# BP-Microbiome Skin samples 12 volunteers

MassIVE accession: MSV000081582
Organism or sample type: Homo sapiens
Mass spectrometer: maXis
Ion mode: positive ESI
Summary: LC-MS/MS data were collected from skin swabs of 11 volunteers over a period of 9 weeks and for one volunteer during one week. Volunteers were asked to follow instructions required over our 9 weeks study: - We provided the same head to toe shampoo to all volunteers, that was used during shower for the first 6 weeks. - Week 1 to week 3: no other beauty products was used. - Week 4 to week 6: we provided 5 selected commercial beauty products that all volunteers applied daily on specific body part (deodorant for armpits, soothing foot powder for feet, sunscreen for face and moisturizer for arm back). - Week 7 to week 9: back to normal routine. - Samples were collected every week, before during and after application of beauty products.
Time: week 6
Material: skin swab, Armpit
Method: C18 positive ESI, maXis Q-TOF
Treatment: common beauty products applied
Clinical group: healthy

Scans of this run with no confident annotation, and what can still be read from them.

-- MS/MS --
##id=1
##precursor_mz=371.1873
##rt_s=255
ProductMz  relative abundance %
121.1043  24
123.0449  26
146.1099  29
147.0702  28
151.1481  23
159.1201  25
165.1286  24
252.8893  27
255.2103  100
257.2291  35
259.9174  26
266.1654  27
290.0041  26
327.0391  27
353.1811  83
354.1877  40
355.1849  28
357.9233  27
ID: Ion formula C19H31O5S+; adduct and structure open. This scan alone may not settle the call. Some main peaks are unassigned, so the spectrum may be mixed.

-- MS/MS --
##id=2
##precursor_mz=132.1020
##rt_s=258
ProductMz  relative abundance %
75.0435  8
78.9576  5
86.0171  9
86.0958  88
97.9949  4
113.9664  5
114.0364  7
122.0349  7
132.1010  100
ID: Tentatively Leucine, CC(C)CC(N)C(=O)O or a related isomer (C6H13NO2, [M+H]+). Class: Carboxylic acids and derivatives. Confidence 0.52.
Structure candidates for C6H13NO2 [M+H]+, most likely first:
- Leucine, CC(C)CC(N)C(=O)O, p=52%
- Isoleucine, CCC(C)C(N)C(=O)O, p=4%
- none of these, p=44%
Peaks:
- 75.0435 C3H7O2+ (loss of C3H7N)
- 86.0958 C5H12N+ (loss of CH2O2)
- 132.1010 precursor

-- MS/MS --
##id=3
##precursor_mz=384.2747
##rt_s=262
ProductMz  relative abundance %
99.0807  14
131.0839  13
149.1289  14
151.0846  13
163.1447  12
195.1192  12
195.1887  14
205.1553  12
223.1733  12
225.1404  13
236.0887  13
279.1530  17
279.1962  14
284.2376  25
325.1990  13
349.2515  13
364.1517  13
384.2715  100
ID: Best ion formula, uncertain: C21H38NO5+. This scan alone may not settle the call. Some main peaks are unassigned, so the spectrum may be mixed.

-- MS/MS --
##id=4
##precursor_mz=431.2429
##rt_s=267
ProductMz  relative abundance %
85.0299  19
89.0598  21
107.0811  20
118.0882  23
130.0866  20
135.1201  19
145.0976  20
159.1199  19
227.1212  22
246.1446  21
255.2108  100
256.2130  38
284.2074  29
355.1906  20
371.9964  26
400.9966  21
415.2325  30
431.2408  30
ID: Best ion formula, uncertain: C25H35O6+. Some main peaks are unassigned, so the spectrum may be mixed.

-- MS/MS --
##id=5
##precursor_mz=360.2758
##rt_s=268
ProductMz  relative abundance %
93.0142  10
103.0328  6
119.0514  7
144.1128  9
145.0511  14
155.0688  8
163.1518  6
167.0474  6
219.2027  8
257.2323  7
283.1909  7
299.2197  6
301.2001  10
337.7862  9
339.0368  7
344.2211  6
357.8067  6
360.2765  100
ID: Best ion formula, uncertain: C19H38NO5+. This scan alone may not settle the call.

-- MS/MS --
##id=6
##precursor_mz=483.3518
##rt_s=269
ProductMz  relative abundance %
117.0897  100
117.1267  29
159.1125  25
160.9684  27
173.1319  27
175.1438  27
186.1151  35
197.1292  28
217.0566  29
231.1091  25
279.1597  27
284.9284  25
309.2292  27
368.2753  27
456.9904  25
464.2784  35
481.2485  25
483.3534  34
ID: Best ion formula, uncertain: C24H51O9+. This scan alone may not settle the call. Some main peaks are unassigned, so the spectrum may be mixed.

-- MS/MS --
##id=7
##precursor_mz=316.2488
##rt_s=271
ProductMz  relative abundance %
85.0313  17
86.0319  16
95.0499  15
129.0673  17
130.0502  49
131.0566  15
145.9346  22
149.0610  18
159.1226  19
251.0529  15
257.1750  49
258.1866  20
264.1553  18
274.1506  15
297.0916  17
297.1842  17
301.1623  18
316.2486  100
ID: Best ion formula, uncertain: C17H34NO4+.

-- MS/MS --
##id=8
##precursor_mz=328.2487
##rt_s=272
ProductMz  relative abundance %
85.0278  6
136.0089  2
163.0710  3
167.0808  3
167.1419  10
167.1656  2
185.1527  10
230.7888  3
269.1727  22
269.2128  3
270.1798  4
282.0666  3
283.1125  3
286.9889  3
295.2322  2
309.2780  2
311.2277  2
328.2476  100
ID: Best ion formula, uncertain: C18H34NO4+. Confidence 0.65.
Peaks:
- 85.0278 C4H5O2+
- 167.1419 C11H19O+
- 185.1527 C11H21O2+
- 269.1727 C15H25O4+ (loss of C3H9N)
- 269.2128 C16H29O3+ (loss of C2H5NO)
- 328.2476 precursor

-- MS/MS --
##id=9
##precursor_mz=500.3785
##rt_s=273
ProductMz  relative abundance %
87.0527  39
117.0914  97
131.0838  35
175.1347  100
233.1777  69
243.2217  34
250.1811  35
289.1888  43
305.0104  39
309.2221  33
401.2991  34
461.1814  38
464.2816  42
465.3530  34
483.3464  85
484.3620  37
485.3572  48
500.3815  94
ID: Best ion formula, uncertain: C24H54NO9+. Another ion of the same compound would help confirm this. Some main peaks are unassigned, so the spectrum may be mixed.

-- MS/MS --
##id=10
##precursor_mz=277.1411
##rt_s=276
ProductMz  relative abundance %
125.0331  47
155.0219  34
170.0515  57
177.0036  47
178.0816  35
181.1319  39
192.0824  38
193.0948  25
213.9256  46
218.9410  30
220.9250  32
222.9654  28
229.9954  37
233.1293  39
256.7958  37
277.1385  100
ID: Best ion formula, uncertain: C14H22NaO4+. Another ion of the same compound would help confirm this. Some main peaks are unassigned, so the spectrum may be mixed.

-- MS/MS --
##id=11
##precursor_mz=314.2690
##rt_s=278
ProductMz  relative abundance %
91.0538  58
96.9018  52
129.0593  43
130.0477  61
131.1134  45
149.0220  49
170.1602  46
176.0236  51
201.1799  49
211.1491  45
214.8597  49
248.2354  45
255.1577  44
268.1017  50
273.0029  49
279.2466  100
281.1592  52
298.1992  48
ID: Best ion formula, uncertain: C18H36NO3+. Some main peaks are unassigned, so the spectrum may be mixed.

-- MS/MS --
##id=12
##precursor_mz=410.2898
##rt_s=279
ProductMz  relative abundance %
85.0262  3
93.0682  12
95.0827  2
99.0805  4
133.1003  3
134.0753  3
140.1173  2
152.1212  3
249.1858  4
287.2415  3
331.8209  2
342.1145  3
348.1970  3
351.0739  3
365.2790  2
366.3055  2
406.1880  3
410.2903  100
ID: Best ion formula, uncertain: C23H40NO5+.

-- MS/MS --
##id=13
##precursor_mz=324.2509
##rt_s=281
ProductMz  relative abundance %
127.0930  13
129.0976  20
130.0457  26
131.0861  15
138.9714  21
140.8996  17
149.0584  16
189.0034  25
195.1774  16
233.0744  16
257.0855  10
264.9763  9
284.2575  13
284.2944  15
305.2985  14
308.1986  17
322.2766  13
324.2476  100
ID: Best ion formula, uncertain: C17H35NNaO3+. Another ion of the same compound would help confirm this.

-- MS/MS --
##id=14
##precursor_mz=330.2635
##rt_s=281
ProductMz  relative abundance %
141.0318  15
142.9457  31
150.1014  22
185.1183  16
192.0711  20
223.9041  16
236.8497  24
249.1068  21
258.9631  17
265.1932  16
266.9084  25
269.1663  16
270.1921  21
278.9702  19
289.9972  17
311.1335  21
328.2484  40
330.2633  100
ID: Best ion formula, uncertain: C18H36NO4+. This scan alone may not settle the call. Some main peaks are unassigned, so the spectrum may be mixed.

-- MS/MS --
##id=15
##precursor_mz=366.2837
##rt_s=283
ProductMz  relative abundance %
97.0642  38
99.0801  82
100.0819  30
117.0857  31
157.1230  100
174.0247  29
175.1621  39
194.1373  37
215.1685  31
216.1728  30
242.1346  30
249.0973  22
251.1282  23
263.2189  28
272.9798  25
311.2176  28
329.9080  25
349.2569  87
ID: Precursor loses NH3 to 349.2569. Formula candidates: C18H40NO6+ (43% of fragment height). If right, neutral C18H36O6, [M+NH4]+. Under C18H40NO6+: assigned ions: 349.2569 C18H37O6+, 194.1373 C8H20NO4+, 157.1230 C9H17O2+, 99.0801 C6H11O+, 97.0642 C6H9O+.

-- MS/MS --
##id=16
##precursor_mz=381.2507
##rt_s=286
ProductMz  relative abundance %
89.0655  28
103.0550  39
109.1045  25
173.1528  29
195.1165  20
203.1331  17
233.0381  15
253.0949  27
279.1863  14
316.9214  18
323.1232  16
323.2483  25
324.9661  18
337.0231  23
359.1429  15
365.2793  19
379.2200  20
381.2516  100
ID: Best ion formula, uncertain: C19H38KN2O3+. Another ion of the same compound would help confirm this.

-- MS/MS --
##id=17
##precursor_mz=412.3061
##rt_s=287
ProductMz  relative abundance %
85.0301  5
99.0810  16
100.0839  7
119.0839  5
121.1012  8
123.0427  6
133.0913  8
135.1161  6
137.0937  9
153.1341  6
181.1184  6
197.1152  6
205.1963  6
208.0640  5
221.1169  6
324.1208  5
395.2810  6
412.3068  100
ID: Best ion formula, uncertain: C23H42NO5+.

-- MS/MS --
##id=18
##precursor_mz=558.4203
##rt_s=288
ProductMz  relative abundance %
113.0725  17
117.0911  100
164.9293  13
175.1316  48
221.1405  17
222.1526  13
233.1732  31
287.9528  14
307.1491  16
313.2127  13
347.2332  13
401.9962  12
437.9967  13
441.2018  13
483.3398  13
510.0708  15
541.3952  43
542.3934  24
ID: Precursor loses NH3 to 541.3952.

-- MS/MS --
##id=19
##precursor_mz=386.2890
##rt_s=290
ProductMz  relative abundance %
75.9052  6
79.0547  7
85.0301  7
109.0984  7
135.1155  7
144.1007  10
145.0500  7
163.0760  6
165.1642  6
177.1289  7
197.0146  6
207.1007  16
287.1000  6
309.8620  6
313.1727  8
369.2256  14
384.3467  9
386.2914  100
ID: Best ion formula, uncertain: C21H40NO5+. This scan alone may not settle the call.

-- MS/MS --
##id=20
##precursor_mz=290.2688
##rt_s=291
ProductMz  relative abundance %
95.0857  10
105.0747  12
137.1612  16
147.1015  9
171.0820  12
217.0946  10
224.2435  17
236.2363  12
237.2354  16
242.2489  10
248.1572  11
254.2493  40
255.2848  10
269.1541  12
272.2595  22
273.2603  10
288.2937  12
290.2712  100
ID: Best ion formula, uncertain: C16H36NO3+.

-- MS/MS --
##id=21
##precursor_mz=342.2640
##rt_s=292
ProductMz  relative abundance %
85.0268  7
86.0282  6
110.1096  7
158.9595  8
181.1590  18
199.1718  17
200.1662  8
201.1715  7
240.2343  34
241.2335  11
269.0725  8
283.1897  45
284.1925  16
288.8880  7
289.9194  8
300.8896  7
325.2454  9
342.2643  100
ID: Best ion formula, uncertain: C19H36NO4+.

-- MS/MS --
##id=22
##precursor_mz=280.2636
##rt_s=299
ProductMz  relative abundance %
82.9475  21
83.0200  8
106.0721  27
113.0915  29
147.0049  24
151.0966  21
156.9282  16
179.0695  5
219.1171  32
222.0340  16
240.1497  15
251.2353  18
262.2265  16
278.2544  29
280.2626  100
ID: Best ion formula, uncertain: C18H34NO+. This scan alone may not settle the call.

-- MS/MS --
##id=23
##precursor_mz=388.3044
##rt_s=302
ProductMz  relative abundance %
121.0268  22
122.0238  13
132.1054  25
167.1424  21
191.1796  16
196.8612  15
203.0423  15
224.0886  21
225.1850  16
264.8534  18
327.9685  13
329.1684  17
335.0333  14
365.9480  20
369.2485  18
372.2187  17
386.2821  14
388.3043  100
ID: Best ion formula, uncertain: C21H42NO5+. This scan alone may not settle the call. Some main peaks are unassigned, so the spectrum may be mixed.

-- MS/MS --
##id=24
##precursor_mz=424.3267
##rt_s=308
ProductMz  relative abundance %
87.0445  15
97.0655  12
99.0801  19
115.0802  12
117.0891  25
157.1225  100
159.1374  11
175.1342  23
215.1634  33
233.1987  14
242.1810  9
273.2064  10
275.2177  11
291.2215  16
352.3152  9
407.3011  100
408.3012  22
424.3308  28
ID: Best ion formula, uncertain: C21H46NO7+. Confidence 0.56.
Peaks:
- 87.0445 C4H7O2+
- 97.0655 C6H9O+
- 99.0801 C6H11O+
- 157.1225 C9H17O2+
- 159.1374 C9H19O2+
- 175.1342 C9H19O3+
- 215.1634 C12H23O3+
- 407.3011 C21H43O7+ (loss of NH3)
- 424.3308 precursor

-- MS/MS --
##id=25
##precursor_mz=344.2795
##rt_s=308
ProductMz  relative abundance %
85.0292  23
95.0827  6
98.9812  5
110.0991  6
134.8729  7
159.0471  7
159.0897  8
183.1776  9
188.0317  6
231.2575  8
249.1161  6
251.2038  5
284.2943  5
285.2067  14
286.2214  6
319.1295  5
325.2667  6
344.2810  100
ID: Best ion formula, uncertain: C19H38NO4+.
